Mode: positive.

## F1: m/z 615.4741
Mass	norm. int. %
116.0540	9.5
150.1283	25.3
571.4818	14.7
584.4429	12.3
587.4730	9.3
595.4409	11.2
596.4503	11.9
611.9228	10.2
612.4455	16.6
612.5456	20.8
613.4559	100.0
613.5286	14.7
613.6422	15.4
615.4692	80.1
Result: Mass differences fit CO2 to 571.4818. By mass alone: 150.1283 C10H16N+. No formula scored well. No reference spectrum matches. Eluted at 824 s.

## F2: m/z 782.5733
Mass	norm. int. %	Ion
124.9962	21.4
146.9805	31.5
150.1275	73.8	C10H16N+
184.0721	29.3	C5H15NO4P+
185.0780	19.2
217.1051	30.7	C10H17O5+
321.2331	20.3
327.1491	23.4
359.2185	37.7
779.5492	41.7
779.6485	20.3
780.5528	52.7
781.0257	25.9
782.5656	100.0	C44H81NO8P+ (precursor)
Result: Probably PC 36:4, C44H80NO8P, as [M+H]+. Eluted at 829 s.

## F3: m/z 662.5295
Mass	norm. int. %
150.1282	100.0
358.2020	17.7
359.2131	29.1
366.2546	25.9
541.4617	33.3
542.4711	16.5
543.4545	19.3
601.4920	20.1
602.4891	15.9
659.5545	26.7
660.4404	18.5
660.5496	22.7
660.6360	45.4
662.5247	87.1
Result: By mass alone: 150.1282 C10H16N+. No formula scored well. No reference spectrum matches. Eluted at 847 s.

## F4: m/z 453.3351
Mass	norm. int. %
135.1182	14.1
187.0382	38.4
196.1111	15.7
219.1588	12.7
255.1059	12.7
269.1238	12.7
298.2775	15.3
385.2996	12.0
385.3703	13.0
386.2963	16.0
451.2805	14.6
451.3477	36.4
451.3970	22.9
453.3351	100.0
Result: By mass alone: 135.1182 C10H15+. No formula scored well. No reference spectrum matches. Eluted at 853 s.

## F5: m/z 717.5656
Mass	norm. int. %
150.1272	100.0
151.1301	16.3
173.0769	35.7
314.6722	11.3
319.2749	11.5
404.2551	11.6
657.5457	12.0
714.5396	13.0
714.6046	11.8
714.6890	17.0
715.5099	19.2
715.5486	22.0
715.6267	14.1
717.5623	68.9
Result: Mass differences fit C2H4O2 to 657.5457. No formula scored well. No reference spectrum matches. Eluted at 857 s.

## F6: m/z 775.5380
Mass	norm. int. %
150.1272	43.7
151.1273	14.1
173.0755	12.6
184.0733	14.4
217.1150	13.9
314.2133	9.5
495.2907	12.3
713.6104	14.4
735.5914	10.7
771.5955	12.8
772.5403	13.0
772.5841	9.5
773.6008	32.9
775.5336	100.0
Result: No formula scored well. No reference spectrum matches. Eluted at 857 s.

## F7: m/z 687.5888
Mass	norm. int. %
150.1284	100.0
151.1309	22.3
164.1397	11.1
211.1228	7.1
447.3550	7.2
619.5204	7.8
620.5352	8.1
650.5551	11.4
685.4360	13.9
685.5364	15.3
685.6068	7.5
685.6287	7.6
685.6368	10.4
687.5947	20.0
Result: By mass alone: 150.1284 C10H16N+. No formula scored well. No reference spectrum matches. Eluted at 861 s.

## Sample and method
Sample origin: Streptococcus pneumoniae
Instrument: maXis
Preparation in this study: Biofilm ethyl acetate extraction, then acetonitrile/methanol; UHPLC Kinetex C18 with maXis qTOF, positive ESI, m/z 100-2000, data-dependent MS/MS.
Sample metadata: material: biofilm extract
Project: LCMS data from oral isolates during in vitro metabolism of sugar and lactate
Keywords: oral bacteria
MassIVE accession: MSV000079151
